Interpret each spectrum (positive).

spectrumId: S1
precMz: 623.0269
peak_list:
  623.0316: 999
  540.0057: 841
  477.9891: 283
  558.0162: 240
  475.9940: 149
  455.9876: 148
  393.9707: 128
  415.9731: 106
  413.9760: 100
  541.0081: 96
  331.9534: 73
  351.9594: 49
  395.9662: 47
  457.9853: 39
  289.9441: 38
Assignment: Likely inorganic or metal-containing ion. (p = 0.80). Eluted at 1.7 min.

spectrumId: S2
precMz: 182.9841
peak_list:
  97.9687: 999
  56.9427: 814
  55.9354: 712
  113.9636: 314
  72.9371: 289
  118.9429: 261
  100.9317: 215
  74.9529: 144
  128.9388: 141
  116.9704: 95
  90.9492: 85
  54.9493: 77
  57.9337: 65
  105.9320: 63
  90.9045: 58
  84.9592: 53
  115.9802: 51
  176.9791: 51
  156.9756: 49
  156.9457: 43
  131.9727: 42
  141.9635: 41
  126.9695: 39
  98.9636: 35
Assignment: Likely inorganic or metal-containing ion. (p = 0.80). Eluted at 1.8 min.

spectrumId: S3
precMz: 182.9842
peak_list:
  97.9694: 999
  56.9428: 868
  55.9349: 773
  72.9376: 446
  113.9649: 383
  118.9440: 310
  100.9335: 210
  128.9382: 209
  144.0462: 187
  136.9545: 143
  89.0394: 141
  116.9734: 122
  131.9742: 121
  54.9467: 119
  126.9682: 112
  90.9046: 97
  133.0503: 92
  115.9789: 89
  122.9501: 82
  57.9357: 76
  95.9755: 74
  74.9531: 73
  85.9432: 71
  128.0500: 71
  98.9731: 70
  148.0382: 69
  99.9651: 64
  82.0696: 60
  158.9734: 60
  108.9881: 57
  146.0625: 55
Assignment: Likely inorganic or metal-containing ion. (p = 0.80). Eluted at 2.4 min.

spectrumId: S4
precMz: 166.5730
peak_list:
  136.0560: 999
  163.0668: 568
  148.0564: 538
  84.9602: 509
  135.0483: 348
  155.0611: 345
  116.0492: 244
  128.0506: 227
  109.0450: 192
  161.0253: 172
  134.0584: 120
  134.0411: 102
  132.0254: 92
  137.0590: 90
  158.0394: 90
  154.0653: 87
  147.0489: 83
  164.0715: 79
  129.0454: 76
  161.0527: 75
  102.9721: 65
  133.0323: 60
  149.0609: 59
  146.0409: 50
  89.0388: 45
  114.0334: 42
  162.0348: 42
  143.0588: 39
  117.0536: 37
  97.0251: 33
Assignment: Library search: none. No formula scored well. Eluted at 3.4 min.

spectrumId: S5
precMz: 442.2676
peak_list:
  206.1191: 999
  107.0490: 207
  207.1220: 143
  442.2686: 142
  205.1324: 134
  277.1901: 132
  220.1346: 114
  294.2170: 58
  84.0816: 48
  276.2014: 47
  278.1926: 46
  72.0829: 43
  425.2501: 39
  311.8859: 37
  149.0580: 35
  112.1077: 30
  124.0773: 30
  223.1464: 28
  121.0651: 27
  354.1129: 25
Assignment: C25H36N3O4+; most likely C25H35N3O4 as [M+H]+. No structure assigned. (p = 0.86). Eluted at 3.5 min.
Assigned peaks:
  84.0816 C5H10N+
  107.0490 C7H7O+
  206.1191 C12H16NO2+
  220.1346 C13H18NO2+
  277.1901 C16H25N2O2+ (C9H11NO2 lost)
  294.2170 C16H28N3O2+ (C9H8O2 lost)
  442.2686 C25H36N3O4+ (precursor)
Ranked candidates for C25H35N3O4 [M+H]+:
  11% NCCCCN(CCCNC(=O)CCc1ccc(O)cc1)C(=O)CCc1ccc(O)cc1 (in silico)
  5% O=C(CCc1ccc(O)cc1)NCCCCNCCCNC(=O)CCc1ccc(O)cc1 (in silico)
  84% other

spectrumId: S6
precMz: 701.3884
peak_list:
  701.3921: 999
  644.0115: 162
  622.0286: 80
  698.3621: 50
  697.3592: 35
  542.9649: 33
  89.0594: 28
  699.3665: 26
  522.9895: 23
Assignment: Ion formula C30H62NaO16+; adduct and structure open. Another ion of the same compound would help confirm this. Eluted at 3.7 min.

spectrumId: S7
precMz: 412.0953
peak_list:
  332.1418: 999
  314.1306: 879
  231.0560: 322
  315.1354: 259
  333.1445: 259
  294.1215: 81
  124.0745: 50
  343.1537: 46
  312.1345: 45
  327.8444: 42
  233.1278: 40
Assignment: Likely sulfociprofloxacin, O=C(O)c1cn(C2CC2)c2cc(N3CCN(S(=O)(=O)O)CC3)c(F)cc2c1=O (C17H18FN3O6S, [M+H]+). Likely class: Quinolines and derivatives. (p = 0.76). Eluted at 3.8 min.
Assigned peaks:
  314.1306 C17H17FN3O2+ (H2O4S lost)
  332.1418 C17H19FN3O3+ (piece *N1CCN(c2cc3c(cc2F)c(=O)c(C(=O)O)cn3C2CC2)CC1)
Ranked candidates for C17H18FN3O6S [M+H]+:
  76% sulfociprofloxacin, O=C(O)c1cn(C2CC2)c2cc(N3CCN(S(=O)(=O)O)CC3)c(F)cc2c1=O
  24% other

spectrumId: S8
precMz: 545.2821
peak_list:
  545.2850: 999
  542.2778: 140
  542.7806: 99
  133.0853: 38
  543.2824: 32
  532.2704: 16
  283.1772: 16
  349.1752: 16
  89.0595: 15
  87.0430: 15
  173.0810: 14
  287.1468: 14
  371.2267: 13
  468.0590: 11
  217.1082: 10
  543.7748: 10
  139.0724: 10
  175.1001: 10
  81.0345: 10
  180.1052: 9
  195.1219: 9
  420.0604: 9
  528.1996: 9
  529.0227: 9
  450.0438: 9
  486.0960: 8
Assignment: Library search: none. No formula scored well. Small ions: 89.0595 C4H9O2+, 81.0345 C5H5O+. Eluted at 3.9 min.

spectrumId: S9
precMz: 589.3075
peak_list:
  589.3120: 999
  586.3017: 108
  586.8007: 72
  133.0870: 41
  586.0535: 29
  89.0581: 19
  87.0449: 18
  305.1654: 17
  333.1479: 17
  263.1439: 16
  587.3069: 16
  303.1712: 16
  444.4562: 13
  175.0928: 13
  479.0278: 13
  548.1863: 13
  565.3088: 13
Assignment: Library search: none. No formula scored well. Small ions: 133.0870 C6H13O3+, 87.0449 C4H7O2+. Commonly read as 133.0870 (polyethylene glycol unit), though other structures fit. Eluted at 3.9 min.

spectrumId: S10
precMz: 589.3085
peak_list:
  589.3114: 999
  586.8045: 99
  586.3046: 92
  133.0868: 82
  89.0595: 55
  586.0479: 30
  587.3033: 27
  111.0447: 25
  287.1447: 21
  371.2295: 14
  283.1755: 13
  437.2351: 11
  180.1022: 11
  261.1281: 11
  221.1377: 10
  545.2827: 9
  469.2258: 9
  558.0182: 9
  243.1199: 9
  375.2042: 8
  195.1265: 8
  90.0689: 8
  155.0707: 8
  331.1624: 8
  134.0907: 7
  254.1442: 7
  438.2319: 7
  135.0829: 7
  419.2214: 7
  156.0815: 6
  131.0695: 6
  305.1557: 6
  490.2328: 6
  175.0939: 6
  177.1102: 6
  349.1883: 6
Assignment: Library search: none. No formula scored well. Small ions: 156.0815 C11H10N+, 133.0868 C6H13O3+, 111.0447 C6H7O2+, 89.0595 C4H9O2+. Commonly read as 133.0868 (polyethylene glycol unit), 89.0595 (polyethylene glycol unit), though other structures fit. Eluted at 3.9 min.

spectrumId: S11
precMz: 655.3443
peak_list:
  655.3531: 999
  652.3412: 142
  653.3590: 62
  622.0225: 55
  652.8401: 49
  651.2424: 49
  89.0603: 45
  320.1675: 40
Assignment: Ion formula probably C28H56NaO15+. This scan alone may not settle the call. Eluted at 3.9 min.

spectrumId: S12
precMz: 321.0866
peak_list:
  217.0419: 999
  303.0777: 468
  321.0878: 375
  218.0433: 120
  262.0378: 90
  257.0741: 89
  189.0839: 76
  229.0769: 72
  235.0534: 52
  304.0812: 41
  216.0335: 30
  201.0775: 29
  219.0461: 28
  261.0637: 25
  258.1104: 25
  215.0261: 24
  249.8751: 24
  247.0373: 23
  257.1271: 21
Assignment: Likely metal adduct ion. (p = 0.70). Eluted at 4.0 min.

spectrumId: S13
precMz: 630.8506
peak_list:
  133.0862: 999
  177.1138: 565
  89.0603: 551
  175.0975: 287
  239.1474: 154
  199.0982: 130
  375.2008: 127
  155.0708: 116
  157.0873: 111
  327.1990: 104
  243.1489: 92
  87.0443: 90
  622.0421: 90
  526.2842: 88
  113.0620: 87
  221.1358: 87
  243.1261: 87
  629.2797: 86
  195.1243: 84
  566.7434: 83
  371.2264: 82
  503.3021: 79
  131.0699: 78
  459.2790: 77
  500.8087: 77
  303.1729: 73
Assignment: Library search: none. No formula scored well. Small ions: 89.0603 C4H9O2+, 87.0443 C4H7O2+. Commonly read as 89.0603 (polyethylene glycol unit), though other structures fit. Eluted at 4.0 min.

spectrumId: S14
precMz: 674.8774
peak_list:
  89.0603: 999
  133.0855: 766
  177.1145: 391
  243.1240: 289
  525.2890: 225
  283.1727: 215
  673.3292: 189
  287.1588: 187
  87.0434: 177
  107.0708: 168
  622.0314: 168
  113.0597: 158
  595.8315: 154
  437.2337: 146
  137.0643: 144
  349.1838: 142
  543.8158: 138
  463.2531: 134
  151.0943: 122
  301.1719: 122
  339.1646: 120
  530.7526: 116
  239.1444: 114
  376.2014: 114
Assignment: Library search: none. No formula scored well. Small ions: 107.0708 C4H11O3+, 89.0603 C4H9O2+, 87.0434 C4H7O2+. Commonly read as 89.0603 (polyethylene glycol unit), though other structures fit. Eluted at 4.1 min.

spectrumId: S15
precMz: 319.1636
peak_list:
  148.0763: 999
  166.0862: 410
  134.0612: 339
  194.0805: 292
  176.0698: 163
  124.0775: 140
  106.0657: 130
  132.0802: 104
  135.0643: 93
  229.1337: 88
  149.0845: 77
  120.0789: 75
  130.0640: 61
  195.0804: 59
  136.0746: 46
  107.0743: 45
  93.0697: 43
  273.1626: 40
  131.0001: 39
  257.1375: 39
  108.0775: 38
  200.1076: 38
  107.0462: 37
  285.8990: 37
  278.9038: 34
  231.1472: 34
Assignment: C17H23N2O4+; most likely C17H22N2O4 as [M+H]+. No structure assigned. (p = 0.86). Eluted at 4.3 min.
Assigned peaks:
  93.0697 C7H9+
  106.0657 C7H8N+
  132.0802 C9H10N+ (C8H13NO4 lost)
  134.0612 C8H8NO+ (C9H15NO3 lost)
  148.0763 C9H10NO+ (C8H13NO3 lost)
  166.0862 C9H12NO2+ (C8H11NO2 lost)
  176.0698 C10H10NO2+ (C7H13NO2 lost)
  194.0805 C10H12NO3+ (C7H11NO lost)
  195.0804 C14H11O+ (C3H12N2O3 lost)
  229.1337 C14H17N2O+ (C3H6O3 lost)

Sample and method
Source: Homo sapiens
Mass spectrometer: maXis
This injection: clinical group: Crohn's disease; material: feces
Dataset: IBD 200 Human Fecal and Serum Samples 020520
